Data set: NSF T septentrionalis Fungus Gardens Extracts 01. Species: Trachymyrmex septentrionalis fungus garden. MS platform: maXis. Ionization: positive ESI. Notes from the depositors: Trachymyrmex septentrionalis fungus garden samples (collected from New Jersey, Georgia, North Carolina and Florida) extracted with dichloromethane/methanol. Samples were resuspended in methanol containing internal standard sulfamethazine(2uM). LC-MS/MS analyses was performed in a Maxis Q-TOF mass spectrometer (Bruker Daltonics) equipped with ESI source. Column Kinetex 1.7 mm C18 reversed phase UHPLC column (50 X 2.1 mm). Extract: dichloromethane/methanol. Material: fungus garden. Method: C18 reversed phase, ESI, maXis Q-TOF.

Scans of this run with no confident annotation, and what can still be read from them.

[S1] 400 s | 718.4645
major (>20%): [184.0731 [C5H15NO4P+]; 657.2950]
moderate (5-20%): [658.2871; 335.1970 [C16H32O5P+]; 186.1143; 370.6852; 457.6748; 311.9100; 715.4166; 704.4058; 216.1668; 438.2372; 503.2653; 214.1538; 356.2246; 374.2447 [C19H37NO4P+]; 337.1991 [C19H29O5+]; 462.2938]
Annotation: Probably PS 31:2, C37H68NO10P, as [M+H]+. Estimated probability 0.74.

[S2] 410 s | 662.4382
major (>20%): [184.0722 [C5H15NO4P+]; 365.1361 [C15H26O8P+]]
moderate (5-20%): [366.1389; 185.0758]
minor (<5%): [519.3641; 367.1414; 410.1619]
Annotation: Best ion formula, uncertain: C34H65NO9P+. Likely class: Glycerophospholipids. Estimated probability 0.74.

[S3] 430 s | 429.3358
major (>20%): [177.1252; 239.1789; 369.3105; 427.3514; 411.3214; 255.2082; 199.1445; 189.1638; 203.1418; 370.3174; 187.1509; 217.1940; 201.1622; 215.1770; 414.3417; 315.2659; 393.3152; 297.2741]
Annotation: Composition C28H45O3+; not identified further. Much of the strong signal is not assigned to this ion.

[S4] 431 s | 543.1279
major (>20%): [543.1270 [C30H23O10+ (precursor)]; 499.1006 [C28H19O9+]; 541.3646; 471.1053 [C27H19O8+]; 455.0741 [C26H15O8+]; 483.1101; 500.1120 [C28H20O9+•]]
moderate (5-20%): [469.0907 [C27H17O8+]; 481.0916 [C28H17O8+]; 525.1202; 472.1096; 456.0797; 470.1018; 439.0787 [C26H15O7+]; 484.0993; 456.1196 [C27H20O7+•]; 415.0684; 457.0801]
Annotation: Ion C30H23O10+, likely [M+H]+ of C30H22O10; structure open. Estimated probability 0.77.
Chance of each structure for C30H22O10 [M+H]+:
- CC1OC(C)C2(O)Oc3cc(=O)c4c(O)c5c6c7c8c(cc(=O)c9c(O)c1c2c(c3c47)c98)OC6(O)C(C)OC5C 0.20
- COc1c(O)c2c(=O)cc(OC)c3c4c(OC)cc(=O)c5c6c(c7c(c(c1C(C(C)=O)C7C(C)=O)c23)c54)OCO6 0.08
- none of these 0.72

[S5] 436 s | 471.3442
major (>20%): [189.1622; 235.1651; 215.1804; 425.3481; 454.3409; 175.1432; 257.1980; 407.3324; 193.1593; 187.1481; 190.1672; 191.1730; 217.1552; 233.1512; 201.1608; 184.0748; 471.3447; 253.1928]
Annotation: Best ion formula, uncertain: C30H47O4+. This scan alone may not settle the call. Much of the strong signal is not assigned to this ion.

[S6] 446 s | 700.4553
major (>20%): [184.0735 [C5H15NO4P+]; 697.5206]
moderate (5-20%): [698.5289; 561.4929; 185.0852]
minor (<5%): [697.4344; 562.5242; 216.0738; 681.3994; 698.4694; 228.1585]
Annotation: Probably PS O-31:4, C37H66NO9P, as [M+H]+. Estimated probability 0.74.

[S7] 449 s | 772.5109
major (>20%): [595.4744 [C39H63O4+]; 596.4738; 317.2495]
moderate (5-20%): [261.2265; 609.4423 [C39H62O3P+]; 335.2562 [C21H35O3+]; 610.4482 [C38H60NO5+]; 315.1478 [C18H21NO4+•]; 318.2493; 597.4677; 203.1049; 227.1333; 511.4049; 379.3145; 309.1780; 613.4858; 166.0850; 769.4532]
Annotation: Best ion formula, uncertain: C41H75NO10P+.

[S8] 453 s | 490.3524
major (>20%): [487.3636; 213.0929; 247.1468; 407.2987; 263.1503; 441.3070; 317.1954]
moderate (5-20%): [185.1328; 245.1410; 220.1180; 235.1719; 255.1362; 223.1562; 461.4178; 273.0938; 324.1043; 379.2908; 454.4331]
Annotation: Best ion formula, uncertain: C29H48NO5+. Much of the strong signal is not assigned to this ion.

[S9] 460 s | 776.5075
major (>20%): [184.0727 [C5H15NO4P+]]
moderate (5-20%): [693.9924; 185.0764; 712.4505; 773.5406; 423.2717 [C24H39O6+]; 713.4658]
minor (<5%): [465.3263; 743.4212; 464.6911; 569.4484; 410.0936; 401.6620; 446.2786; 468.3332; 481.2832; 485.7337; 774.4796]
Annotation: Best ion formula, uncertain: C40H75NO11P+. Likely class: Glycerophospholipids. Estimated probability 0.66.

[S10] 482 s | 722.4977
major (>20%): [184.0728 [C5H15NO4P+]]
moderate (5-20%): [719.4965; 540.4252 [C31H58NO6+]; 720.5241]
minor (<5%): [542.4361; 225.1348; 393.3202; 719.4169; 421.3231; 690.4612; 550.4155; 229.1374; 185.0716; 294.0961; 589.4741; 483.1189]
Annotation: Tentatively the lipid PS 31:0 (C37H72NO10P, [M+H]+). This scan alone may not settle the call. Estimated probability 0.69.

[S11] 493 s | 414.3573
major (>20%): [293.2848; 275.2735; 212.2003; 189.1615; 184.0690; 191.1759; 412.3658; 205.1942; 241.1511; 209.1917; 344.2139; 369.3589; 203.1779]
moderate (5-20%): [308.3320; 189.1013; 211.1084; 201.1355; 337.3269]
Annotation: Composition C24H48NO4+; not identified further. Much of the strong signal is not assigned to this ion.

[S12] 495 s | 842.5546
major (>20%): [184.0741 [C5H15NO4P+]; 842.5489 [C45H81NO11P+ (precursor)]]
moderate (5-20%): [185.0784; 436.3317; 840.5317; 783.4796 [C42H72O11P+]; 413.1235 [C22H21O8+]; 839.6184; 441.3328 [C22H50O6P+]; 521.3282; 319.2509; 810.5433; 405.2285 [C23H33O6+]; 522.8093; 606.4961 [C33H68NO8+]; 839.4749; 261.1376]
minor (<5%): [615.2363]
Annotation: Best ion formula, uncertain: C45H81NO11P+. Likely class: Glycerophospholipids. Estimated probability 0.57.

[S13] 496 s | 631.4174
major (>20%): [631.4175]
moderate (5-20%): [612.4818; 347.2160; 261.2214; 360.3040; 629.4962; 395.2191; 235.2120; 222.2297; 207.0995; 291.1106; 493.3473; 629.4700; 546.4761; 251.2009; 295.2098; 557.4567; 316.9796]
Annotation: Best ion formula, uncertain: C35H60NaO8+. This ion alone may not settle the call.

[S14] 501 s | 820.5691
major (>20%): [184.0721 [C9H12O4+•]]
moderate (5-20%): [820.5714 [C43H83NO11P+ (precursor)]; 654.4169; 491.3753; 613.4830; 277.2182; 655.4158 [C32H64O11P+]; 635.4629 [C34H68O8P+]; 636.4783; 492.3703 [C29H50NO5+]]
minor (<5%): [614.4967 [C35H68NO7+]; 418.3204; 545.4235; 337.2711; 297.2313; 392.0892; 760.4415; 601.4975]
Annotation: Best ion formula, uncertain: C43H83NO11P+. Estimated probability 0.56.

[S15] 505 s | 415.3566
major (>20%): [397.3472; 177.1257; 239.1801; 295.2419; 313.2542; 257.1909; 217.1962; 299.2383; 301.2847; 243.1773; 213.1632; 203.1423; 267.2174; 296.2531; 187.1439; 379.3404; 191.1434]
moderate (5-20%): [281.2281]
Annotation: Composition C28H47O2+; not identified further. This scan alone may not settle the call.
